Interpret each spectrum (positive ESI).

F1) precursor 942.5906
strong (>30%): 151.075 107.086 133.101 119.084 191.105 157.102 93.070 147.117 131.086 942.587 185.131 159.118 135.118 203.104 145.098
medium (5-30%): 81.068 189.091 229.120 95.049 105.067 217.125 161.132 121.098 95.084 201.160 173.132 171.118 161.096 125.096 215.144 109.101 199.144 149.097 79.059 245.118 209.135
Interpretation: Small ions: 119.084 C9H11+, 109.101 C8H13+, 95.084 C7H11+, 95.049 C6H7O+, 93.070 C7H9+. It comes off at 9.8 min.

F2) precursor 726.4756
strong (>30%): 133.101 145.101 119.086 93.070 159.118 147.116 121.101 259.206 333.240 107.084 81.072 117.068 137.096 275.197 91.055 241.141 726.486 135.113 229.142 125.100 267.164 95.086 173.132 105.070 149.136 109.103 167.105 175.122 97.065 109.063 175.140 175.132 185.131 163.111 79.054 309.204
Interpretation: Small ions: 163.111 C11H15O+, 145.101 C11H13+, 117.068 C9H9+, 107.084 C8H11+, 105.070 C8H9+, 79.054 C6H7+. It comes off at 9.8 min.

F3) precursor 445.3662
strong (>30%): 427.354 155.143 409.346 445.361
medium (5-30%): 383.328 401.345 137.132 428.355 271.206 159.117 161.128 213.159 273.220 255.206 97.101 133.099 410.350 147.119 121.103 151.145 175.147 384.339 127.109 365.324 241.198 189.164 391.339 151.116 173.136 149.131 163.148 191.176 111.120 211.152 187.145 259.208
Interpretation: Neutral losses: H2O to 427.354. Small ions: 97.101 C7H13+. It comes off at 9.9 min.

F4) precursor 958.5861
strong (>30%): 151.074 [C9H11O2+] 958.579 [C53H84NO14+ precursor] 133.102 107.083 93.069 [C7H9+] 229.120 [C15H17O2+] 131.084 [C10H11+] 145.101 [C11H13+] 95.087 191.106 [C12H15O2+] 105.067
medium (5-30%): 159.117 189.091 119.084 [C9H11+] 157.100 [C12H13+] 171.119 147.115 143.084 [C11H11+] 135.116 109.100 [C8H13+] 91.055 109.062 121.099 135.081 81.068 [C6H9+] 151.110 [C10H15O+] 95.049 [C6H7O+] 203.103 185.134 173.131 [C13H17+] 217.121 [C14H17O2+] 163.113 197.133 161.135 183.118 149.094 [C10H13O+]
Interpretation: Tentative composition C53H84NO14+. Estimated probability 0.88. It comes off at 9.9 min.

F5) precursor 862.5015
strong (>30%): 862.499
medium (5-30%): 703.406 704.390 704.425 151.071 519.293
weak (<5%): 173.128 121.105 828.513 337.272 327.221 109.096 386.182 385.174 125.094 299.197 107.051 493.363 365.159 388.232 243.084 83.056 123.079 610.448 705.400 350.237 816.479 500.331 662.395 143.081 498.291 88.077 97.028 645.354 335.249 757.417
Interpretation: Neutral losses: H2S to 828.513. Small ions: 143.081 C6H11N2O2+, 97.028 C5H5O2+. It comes off at 9.8 min.

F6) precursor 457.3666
strong (>30%): 457.367 [C30H49O3+ precursor] 439.357
medium (5-30%): 205.156 [C14H21O+] 421.344 [C30H45O+ (loss of 2 H2O)] 440.358 397.307 [C27H41O2+ (loss of C3H8O)] 203.177 [C15H23+] 233.188 [C16H25O+] 143.105 [C8H15O2+] 165.126 [C11H17O+] 441.334 [C29H45O3+ (loss of CH4)] 135.116
weak (<5%): 191.177 399.332 189.164 422.345 215.175 207.171 439.400 175.147 [C13H19+] 121.102 137.133 251.201 147.115 133.101 201.163 [C15H21+] 125.093 109.100 [C8H13+] 211.168 [C13H23O2+] 423.351 193.161 221.157 217.159 353.290 245.189 [C17H25O+] 127.112 [C8H15O+]
Interpretation: C30H49O3+; most likely C30H48O3 as [M+H]+. No structure assigned. This scan alone may not settle the call. Estimated probability 0.85. It comes off at 9.9 min.

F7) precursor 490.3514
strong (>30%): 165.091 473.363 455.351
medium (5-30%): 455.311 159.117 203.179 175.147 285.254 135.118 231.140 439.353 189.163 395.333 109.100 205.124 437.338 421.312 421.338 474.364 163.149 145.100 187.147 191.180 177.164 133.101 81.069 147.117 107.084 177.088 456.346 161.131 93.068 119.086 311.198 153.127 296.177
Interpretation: Neutral losses: H2O + NH3 to 455.311. Small ions: 165.091 C10H13O2+, 153.127 C10H17O+, 145.100 C11H13+, 119.086 C9H11+, 109.100 C8H13+, 107.084 C8H11+, 93.068 C7H9+, 81.069 C6H9+. It comes off at 9.9 min.

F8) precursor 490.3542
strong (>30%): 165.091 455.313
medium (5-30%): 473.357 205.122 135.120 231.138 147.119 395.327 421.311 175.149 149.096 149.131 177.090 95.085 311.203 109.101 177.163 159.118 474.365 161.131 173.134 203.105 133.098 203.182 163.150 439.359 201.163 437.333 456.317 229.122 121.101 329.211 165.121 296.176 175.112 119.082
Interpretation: Neutral losses: H2O + NH3 to 455.313. Small ions: 165.121 C6H17N2O3+, 95.085 C7H11+. It comes off at 9.9 min.

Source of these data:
Organism: Euphorbia lagascae
Instrument: maXis
Study design: Pooled ethyl acetate extracts of 43 Euphorbia species from a botanical garden greenhouse were profiled by LC-MS/MS to compare specialized metabolite diversity across species and subgeneric clades. The design is a species survey with one pooled extract per species.
Extract: ethyl acetate then acetonitrile
Method: LC-MS/MS reverse phase C18, ESI positive, qTOF maXis II
Setting: botanical garden greenhouse
Material: whole plant, pooled specimens
Data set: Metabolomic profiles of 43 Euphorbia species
